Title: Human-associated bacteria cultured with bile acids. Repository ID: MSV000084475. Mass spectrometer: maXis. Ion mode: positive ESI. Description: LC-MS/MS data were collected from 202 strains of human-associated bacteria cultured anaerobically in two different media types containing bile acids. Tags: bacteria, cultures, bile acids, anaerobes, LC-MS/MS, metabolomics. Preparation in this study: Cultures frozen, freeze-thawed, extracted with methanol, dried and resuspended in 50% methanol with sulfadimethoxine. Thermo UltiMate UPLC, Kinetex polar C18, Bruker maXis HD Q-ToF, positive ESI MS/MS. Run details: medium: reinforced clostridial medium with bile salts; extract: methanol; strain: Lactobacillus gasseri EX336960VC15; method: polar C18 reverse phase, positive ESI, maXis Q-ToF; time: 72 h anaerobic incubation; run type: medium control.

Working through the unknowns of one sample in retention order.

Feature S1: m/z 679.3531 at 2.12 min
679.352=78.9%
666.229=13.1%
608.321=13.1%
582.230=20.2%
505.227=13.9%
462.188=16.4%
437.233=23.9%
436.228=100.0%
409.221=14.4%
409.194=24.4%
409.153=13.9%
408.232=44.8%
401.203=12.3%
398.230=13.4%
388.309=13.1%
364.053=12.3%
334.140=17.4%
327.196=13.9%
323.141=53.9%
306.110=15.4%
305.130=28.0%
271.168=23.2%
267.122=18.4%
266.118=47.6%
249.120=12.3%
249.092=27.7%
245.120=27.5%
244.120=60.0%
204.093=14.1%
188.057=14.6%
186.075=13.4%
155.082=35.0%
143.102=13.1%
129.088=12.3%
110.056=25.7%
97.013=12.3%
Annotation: Tentative composition C29H47N10O9+. A better scan would help confirm this.
Peak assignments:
  97.013 CH5O5+
  155.082 C7H11N2O2+
  186.075 C8H12NO4+
  188.057 C8H6N5O+
  204.093 C16H12+•
  244.120 C12H14N5O+
  249.092 C17H13O2+
  266.118 C17H16NO2+
  327.196 C21H27O3+
  409.153 C10H21N10O8+
  608.321 C29H40N10O5+•
  679.352 C29H47N10O9+ (precursor)
Chance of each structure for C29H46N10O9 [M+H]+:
  CC(C)CC(NC(=O)CNC(=O)C(CCC(N)=O)NC(=O)C(N)Cc1cnc[nH]1)C(=O)N1CCCC1C(=O)NC(CCC(N)=O)C(=O)O: 28%
  CC(NC(=O)C(NC(=O)C(Cc1cnc[nH]1)NC(=O)C(N)CCC(N)=O)C(C)C)C(=O)N1CCCC1C(=O)NC(CCC(N)=O)C(=O)O (in silico): 5%
  none of these: 67%

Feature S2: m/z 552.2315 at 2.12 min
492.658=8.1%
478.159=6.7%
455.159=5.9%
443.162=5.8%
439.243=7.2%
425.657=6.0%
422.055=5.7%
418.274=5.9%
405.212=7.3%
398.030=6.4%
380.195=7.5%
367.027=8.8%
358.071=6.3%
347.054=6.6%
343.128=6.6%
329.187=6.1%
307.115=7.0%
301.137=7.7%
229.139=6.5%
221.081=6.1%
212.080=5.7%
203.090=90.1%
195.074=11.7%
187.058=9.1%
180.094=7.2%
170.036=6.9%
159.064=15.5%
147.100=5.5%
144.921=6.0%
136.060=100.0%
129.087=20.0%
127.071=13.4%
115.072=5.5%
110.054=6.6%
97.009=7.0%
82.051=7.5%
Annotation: Tentative composition C23H38NO14+. A better scan would help confirm this.
Peak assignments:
  136.060 C4H10NO4+
  159.064 C7H11O4+
  221.081 C12H13O4+
  405.212 C19H33O9+ (loss of C4H5NO5)

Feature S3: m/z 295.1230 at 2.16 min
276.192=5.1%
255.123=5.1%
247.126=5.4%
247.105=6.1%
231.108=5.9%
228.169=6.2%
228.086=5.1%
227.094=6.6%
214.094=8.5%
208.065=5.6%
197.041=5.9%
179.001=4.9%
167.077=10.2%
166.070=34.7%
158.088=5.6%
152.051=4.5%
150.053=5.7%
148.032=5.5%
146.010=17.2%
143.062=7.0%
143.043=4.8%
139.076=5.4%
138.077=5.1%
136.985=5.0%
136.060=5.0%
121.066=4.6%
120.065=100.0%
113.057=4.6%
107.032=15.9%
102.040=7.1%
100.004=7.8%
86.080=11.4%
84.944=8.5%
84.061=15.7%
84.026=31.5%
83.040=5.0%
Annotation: Low-mass fragments fit 139.076 C8H11O2+, 120.065 C4H10NO3+.

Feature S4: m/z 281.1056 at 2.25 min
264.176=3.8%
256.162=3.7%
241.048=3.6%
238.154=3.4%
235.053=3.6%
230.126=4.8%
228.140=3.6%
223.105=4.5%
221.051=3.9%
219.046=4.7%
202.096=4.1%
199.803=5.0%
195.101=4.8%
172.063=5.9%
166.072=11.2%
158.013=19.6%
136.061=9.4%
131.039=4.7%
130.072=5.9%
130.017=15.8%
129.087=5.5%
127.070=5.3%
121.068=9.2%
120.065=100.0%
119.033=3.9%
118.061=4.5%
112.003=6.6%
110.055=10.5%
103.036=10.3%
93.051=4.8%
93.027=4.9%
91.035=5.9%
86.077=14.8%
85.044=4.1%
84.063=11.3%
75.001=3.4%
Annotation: Unknown.

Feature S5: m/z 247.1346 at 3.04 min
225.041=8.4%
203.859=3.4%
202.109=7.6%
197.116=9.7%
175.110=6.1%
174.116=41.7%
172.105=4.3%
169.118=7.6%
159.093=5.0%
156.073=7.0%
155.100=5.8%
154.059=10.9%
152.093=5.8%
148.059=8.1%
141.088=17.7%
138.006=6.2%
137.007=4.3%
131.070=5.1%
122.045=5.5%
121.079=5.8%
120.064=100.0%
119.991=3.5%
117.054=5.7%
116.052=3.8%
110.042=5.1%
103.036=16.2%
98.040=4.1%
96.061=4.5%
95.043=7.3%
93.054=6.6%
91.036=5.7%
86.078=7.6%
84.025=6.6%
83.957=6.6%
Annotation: Low-mass fragments fit 117.054 C5H9O3+, 93.054 C3H9O3+.

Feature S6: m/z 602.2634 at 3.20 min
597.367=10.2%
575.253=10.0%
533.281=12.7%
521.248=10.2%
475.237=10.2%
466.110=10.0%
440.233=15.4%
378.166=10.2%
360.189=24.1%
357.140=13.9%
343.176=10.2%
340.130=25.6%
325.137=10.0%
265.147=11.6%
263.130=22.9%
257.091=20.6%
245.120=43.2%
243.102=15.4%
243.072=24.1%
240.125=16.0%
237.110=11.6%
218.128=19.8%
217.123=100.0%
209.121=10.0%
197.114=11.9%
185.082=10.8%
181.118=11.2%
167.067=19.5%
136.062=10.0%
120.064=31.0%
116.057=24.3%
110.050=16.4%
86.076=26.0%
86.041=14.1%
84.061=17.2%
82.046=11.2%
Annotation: Likely formula C29H39N5O7S ([M+H]+, ion C29H40N5O7S+). A better scan would help confirm this.
Peak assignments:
  136.062 C5H6N5+
  167.067 C4H11N2O5+
  181.118 C6H17N2O4+
  185.082 C10H9N4+
  197.114 C6H17N2O5+
  209.121 C9H21O3S+
  217.123 C14H17O2+
  237.110 C11H15N3O3+•
  243.072 C8H11N4O5+
  245.120 C12H21O3S+
  357.140 C14H21N4O7+
  360.189 C14H26N5O6+
  378.166 C18H24N3O6+
  475.237 C24H35N4O4S+ (loss of C5H5NO3)
  521.248 C28H35N5O3S+•
  575.253 C28H39N4O7S+ (loss of HCN)
Chance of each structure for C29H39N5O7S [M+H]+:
  CSCCC(NC(=O)C1CCC(=O)N1)C(=O)N1CCCC1C(=O)NC(Cc1ccccc1)C(=O)N1CCCC1C(=O)O (in silico): 20%
  none of these: 80%

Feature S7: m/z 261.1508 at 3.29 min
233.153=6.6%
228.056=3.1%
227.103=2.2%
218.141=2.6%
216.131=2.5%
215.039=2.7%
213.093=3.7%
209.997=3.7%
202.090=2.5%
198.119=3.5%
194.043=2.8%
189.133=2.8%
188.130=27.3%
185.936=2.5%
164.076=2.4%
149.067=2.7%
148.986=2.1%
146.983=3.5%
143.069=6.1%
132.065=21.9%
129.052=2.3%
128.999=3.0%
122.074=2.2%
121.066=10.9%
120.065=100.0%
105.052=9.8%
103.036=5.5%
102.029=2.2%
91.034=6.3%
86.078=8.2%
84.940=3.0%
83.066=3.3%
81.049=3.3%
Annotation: Unknown.

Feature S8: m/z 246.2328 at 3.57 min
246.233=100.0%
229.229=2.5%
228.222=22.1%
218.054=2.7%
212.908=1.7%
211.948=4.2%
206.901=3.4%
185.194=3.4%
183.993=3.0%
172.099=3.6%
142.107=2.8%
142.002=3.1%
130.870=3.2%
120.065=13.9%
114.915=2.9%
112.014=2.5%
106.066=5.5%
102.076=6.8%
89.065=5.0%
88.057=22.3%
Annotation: Precursor loses H2O to 228.222.
